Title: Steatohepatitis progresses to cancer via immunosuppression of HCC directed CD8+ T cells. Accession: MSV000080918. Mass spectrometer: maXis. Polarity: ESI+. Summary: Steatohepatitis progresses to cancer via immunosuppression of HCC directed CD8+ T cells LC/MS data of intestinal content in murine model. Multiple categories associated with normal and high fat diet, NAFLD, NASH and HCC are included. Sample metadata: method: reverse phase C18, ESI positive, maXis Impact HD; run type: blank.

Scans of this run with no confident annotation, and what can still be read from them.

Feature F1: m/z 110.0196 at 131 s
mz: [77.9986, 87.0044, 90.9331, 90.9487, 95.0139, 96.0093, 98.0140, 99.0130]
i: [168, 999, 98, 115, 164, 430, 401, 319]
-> Reads as magnesium adduct ion (MgC2H7O2Na+). (p = 0.81)

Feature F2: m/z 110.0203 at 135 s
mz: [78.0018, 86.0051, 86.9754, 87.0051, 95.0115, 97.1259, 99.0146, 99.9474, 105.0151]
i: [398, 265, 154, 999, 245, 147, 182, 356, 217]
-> Reads as magnesium adduct ion (MgC2H7O2Na+). A better scan would help confirm this. (p = 0.80)

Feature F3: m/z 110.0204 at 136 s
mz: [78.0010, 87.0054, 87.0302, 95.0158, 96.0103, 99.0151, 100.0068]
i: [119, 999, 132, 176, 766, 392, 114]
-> Reads as magnesium adduct ion (MgC2H7O2Na+). A better scan would help confirm this. (p = 0.80)

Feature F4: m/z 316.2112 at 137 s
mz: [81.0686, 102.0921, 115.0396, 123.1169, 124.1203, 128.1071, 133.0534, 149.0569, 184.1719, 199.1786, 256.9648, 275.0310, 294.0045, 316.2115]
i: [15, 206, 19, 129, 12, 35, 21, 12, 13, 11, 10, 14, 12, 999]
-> Likely formula C16H29NO5 ([M+H]+, ion C16H30NO5+). (p = 0.87).
Peaks: 81.0686 C6H9+; 102.0921 C5H12NO+; 115.0396 C5H7O3+; 123.1169 C9H15+ (loss of C7H15NO5); 128.1071 C7H14NO+ (loss of C9H16O4); 316.2115 C16H30NO5+ (precursor)
Structure candidates for C16H29NO5 [M+H]+, most likely first: COC(=O)CCC(=O)OCCN1C(C)(C)CC(O)CC1(C)C (0.11); CC1(C)CC(OC(=O)CCCC(=O)O)CC(C)(C)N1CCO (in silico) (0.03); COC(=O)CCC(=O)OC1CC(C)(C)N(CCO)C(C)(C)C1 (in silico) (0.03); something else (0.83)

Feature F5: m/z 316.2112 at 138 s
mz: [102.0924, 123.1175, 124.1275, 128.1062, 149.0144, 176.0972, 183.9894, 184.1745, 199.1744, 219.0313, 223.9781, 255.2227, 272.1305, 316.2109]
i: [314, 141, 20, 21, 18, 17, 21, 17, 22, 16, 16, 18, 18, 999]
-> Likely formula C16H29NO5 ([M+H]+, ion C16H30NO5+). A better scan would help confirm this. (p = 0.85).
Peaks: 102.0924 C5H12NO+; 123.1175 C9H15+ (loss of C7H15NO5); 128.1062 C7H14NO+ (loss of C9H16O4); 316.2109 C16H30NO5+ (precursor)
Structure candidates for C16H29NO5 [M+H]+, most likely first: COC(=O)CCC(=O)OCCN1C(C)(C)CC(O)CC1(C)C (0.09); CC1(C)CC(OC(=O)CCCC(=O)O)CC(C)(C)N1CCO (in silico) (0.03); something else (0.88)

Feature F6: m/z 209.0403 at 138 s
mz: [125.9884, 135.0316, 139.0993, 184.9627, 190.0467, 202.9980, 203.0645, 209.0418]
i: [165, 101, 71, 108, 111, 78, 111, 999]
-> Ion formula probably C8H10NaO5+. Another ion of the same compound would help confirm this.

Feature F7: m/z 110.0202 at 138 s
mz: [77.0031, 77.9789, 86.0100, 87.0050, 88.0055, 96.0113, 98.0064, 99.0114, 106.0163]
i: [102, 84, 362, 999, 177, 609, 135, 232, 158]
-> Reads as magnesium adduct ion (MgC2H7O2Na+). A better scan would help confirm this. (p = 0.80)

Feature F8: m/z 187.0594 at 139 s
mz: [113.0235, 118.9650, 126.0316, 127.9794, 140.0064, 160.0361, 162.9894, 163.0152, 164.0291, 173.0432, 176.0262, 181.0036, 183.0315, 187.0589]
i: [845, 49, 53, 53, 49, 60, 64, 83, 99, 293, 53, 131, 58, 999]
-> Ion formula probably C8H11O5+. A better scan would help confirm this. (p = 0.78).
Peaks: 113.0235 C5H5O3+ (loss of C3H6O2); 173.0432 C7H9O5+ (loss of CH2); 187.0589 C8H11O5+ (precursor)

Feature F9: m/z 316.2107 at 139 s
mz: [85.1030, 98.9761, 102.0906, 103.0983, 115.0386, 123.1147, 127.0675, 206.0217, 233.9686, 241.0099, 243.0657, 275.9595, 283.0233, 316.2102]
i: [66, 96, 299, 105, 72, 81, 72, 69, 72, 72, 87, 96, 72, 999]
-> Ion formula C16H30NO5+; adduct and structure open. A better scan would help confirm this.

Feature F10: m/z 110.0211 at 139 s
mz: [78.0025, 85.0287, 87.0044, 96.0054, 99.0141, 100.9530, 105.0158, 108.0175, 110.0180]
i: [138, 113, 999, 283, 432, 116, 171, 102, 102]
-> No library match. No confident formula.

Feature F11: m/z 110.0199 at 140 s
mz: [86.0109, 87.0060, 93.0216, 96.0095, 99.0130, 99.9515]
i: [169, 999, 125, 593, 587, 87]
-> Reads as magnesium adduct ion (MgC2H7O2Na+). A better scan would help confirm this. (p = 0.80)

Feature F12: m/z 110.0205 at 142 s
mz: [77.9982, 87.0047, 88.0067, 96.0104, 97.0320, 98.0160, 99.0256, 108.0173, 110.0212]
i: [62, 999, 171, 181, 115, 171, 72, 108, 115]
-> Reads as magnesium adduct ion (MgC2H7O2Na+). A better scan would help confirm this. (p = 0.77)

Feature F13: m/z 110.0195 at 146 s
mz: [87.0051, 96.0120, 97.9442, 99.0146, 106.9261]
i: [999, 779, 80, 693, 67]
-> Reads as magnesium adduct ion (MgC2H7O2Na+). A better scan would help confirm this. (p = 0.80)

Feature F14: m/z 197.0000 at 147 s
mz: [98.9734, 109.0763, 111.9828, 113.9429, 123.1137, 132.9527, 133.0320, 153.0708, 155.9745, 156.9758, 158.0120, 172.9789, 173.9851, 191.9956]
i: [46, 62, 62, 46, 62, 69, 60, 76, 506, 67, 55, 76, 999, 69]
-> Reads as inorganic or metal-containing ion. (p = 0.80)

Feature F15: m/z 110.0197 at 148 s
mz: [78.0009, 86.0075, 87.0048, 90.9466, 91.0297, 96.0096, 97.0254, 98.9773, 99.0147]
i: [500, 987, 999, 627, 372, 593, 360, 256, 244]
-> Reads as magnesium adduct ion (MgC2H7O2Na+). A better scan would help confirm this. (p = 0.80)

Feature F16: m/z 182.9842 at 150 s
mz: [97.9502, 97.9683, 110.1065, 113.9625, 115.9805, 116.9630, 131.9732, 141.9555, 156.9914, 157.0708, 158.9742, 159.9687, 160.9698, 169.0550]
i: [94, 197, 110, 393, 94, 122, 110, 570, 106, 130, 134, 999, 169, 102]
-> Reads as inorganic or metal-containing ion. (p = 0.80)

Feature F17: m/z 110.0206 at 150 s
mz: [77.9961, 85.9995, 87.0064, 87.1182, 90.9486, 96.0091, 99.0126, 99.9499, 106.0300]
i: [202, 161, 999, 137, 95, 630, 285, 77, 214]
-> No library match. No confident formula.

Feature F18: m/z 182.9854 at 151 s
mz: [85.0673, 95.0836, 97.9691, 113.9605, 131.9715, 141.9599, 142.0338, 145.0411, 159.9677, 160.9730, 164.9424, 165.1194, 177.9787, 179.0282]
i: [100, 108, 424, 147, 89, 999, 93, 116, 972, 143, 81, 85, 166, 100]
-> Reads as inorganic or metal-containing ion. (p = 0.80)

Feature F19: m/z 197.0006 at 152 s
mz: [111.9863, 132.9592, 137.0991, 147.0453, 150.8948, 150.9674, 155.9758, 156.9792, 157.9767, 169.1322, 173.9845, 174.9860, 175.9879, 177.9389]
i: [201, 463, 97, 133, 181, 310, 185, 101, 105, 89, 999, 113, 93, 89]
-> Reads as inorganic or metal-containing ion. (p = 0.80)

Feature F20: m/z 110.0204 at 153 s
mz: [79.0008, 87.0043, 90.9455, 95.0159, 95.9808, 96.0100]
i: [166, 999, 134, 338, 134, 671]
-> Reads as magnesium adduct ion (MgC2H7O2Na+). A better scan would help confirm this. (p = 0.80)

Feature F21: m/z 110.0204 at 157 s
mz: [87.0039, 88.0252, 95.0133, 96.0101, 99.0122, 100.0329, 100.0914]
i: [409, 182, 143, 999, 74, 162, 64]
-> Reads as magnesium adduct ion (MgC2H7O2Na+). A better scan would help confirm this. (p = 0.80)

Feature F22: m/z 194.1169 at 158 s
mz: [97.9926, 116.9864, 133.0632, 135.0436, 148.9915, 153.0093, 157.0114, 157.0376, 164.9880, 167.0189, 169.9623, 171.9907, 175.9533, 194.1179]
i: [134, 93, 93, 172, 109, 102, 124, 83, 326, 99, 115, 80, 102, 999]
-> Ion formula probably C11H16NO2+. A better scan would help confirm this.

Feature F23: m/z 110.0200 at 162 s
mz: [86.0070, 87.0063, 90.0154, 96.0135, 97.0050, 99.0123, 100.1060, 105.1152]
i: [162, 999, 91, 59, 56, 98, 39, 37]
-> Reads as magnesium adduct ion (MgC2H7O2Na+). A better scan would help confirm this. (p = 0.80)

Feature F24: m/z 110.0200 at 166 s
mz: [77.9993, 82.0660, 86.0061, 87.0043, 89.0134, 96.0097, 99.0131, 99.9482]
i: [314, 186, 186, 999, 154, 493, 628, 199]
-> Reads as magnesium adduct ion (MgC2H7O2Na+). (p = 0.81)

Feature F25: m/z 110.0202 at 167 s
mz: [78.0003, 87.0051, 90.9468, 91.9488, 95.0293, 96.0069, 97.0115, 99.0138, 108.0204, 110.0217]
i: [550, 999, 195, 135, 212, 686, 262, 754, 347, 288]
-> Reads as magnesium adduct ion (MgC2H7O2Na+). A better scan would help confirm this. (p = 0.80)

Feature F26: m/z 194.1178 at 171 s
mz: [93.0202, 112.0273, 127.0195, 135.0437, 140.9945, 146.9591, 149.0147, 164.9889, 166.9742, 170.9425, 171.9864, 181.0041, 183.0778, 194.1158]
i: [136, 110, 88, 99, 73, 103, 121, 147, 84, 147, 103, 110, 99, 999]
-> Ion formula probably C11H16NO2+. A better scan would help confirm this.

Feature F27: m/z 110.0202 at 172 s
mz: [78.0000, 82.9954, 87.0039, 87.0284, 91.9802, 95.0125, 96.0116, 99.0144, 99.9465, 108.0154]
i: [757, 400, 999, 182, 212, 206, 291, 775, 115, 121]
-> Reads as magnesium adduct ion (MgC2H7O2Na+). A better scan would help confirm this. (p = 0.80)

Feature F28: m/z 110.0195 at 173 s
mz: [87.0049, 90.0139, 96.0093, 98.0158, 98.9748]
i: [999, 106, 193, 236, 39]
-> Reads as magnesium adduct ion (MgC2H7O2Na+). A better scan would help confirm this. (p = 0.80)

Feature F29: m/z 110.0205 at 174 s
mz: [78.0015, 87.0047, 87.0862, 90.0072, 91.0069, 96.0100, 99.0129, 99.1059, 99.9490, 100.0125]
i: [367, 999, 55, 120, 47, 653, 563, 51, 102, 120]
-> Reads as magnesium adduct ion (MgC2H7O2Na+). A better scan would help confirm this. (p = 0.79)
